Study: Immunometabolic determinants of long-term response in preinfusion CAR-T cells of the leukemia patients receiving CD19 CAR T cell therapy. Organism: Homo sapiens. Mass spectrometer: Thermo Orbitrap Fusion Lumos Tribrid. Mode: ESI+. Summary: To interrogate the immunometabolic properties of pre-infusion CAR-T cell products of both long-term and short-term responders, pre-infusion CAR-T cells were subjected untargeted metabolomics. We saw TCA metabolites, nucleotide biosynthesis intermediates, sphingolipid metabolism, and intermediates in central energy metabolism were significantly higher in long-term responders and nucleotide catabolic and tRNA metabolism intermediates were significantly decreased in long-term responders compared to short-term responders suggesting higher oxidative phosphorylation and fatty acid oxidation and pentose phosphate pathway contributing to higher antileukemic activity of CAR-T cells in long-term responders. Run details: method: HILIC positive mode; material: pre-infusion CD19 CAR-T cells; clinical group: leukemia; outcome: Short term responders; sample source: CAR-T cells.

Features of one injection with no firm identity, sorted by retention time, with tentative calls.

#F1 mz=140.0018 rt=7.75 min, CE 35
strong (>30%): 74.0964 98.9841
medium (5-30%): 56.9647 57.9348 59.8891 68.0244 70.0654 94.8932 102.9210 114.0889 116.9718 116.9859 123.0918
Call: Likely inorganic or metal-containing ion.

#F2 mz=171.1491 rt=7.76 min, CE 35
strong (>30%): 55.0542 [C4H7+ (loss of C5H12N2O)] 72.0443 [C3H6NO+ (loss of C6H13N)] 89.0709 [C3H9N2O+ (loss of C6H10)] 171.1494 [precursor]
medium (5-30%): 74.9496 83.0854 [C6H11+ (loss of C3H8N2O)] 84.0444 [C4H6NO+ (loss of C5H13N)] 96.1147 130.1593 143.1181 [C7H15N2O+ (loss of C2H4)]
Call: Likely formula C9H18N2O ([M+H]+, ion C9H19N2O+).
Possible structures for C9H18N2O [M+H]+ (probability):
  3-Cyclohexyl-1,1-dimethylurea, CN(C)C(=O)NC1CCCCC1 (29%)
  N,N,4,4,6-pentamethyl-5,6-dihydro-1,3-oxazin-2-amine, CC1CC(C)(C)N=C(N(C)C)O1 (10%)
  none of these (61%)

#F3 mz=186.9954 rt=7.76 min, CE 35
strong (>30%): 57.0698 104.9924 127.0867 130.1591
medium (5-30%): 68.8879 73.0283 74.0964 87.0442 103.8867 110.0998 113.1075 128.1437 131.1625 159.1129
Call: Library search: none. No confident formula.

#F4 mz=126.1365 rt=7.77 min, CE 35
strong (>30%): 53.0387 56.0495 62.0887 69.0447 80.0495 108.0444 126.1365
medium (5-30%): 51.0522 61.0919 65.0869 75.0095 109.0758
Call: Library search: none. No confident formula.

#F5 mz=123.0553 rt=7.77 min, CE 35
strong (>30%): 80.0494 [C5H6N+ (loss of HNCO)] 123.0554 [precursor]
medium (5-30%): 81.0697 96.0443 [C5H6NO+ (loss of HCN)] 106.0732
weak (<5%): 53.0385 [C4H5+ (loss of C2H2N2O)] 55.0542 [C4H7+ (loss of C2N2O)] 67.0543 [C5H7+ (loss of CN2O)] 78.0338 [C5H4N+ (loss of CH3NO)] 79.0177 [C5H3O+ (loss of CH4N2)] 79.0542 95.0493 95.0603 [C5H7N2+ (loss of CO)]
Call: Likely Nicotinamide, NC(=O)c1cccnc1 or a close isomer (C6H6N2O, [M+H]+). Class: Pyridines and derivatives. The spectrum may be mixed.
Possible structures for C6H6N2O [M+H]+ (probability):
  Nicotinamide, NC(=O)c1cccnc1 (46%)
  none of these (54%)

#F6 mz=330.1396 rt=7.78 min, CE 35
strong (>30%): 61.0284 [C2H5O2+] 73.0284 [C3H5O2+] 85.0284 [C4H5O2+] 91.0390 [C3H7O3+] 97.0284 [C5H5O2+] 98.9842 115.0389 [C5H7O3+] 127.0390 [C6H7O3+] 133.0497 [C5H9O4+ (loss of C6H15NO6)] 145.0497 [C6H9O4+ (loss of C5H15NO6)] 163.0601 [C6H11O5+ (loss of C5H13NO5)] 241.0707 [C11H13O6+ (loss of H11NO4)]
medium (5-30%): 209.9600 234.2677
Call: Tentatively Glcp-(1<->1)-Xylp, OCC1OC(OC2OCC(O)C(O)C2O)C(O)C(O)C1O or a related isomer (C11H20O10, [M+NH4]+).
Possible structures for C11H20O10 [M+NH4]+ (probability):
  Vicianose, OC1COC(OCC2OC(O)C(O)C(O)C2O)C(O)C1O (14%)
  Glcp-(1<->1)-Xylp, OCC1OC(OC2OCC(O)C(O)C2O)C(O)C(O)C1O (7%)
  Galactose-beta-1,4-xylose, OCC1OC(OC2COC(O)C(O)C2O)C(O)C(O)C1O (7%)
  sambubiose, OCC1OC(O)C(OC2OCC(O)C(O)C2O)C(O)C1O (4%)
  beta-Gal-(1->3)-Ara, OCC1OC(OC2C(O)COC(O)C2O)C(O)C(O)C1O (4%)
  none of these (64%)

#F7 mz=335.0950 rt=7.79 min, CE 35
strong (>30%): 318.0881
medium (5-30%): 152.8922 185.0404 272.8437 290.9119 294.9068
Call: The ion is C11H20NaO10+. This scan alone may not settle the call. Much of the strong signal is not assigned to this ion.

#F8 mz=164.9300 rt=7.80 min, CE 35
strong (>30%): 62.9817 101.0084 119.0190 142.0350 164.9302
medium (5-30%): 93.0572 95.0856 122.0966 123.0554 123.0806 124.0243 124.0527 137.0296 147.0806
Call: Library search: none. No confident formula.
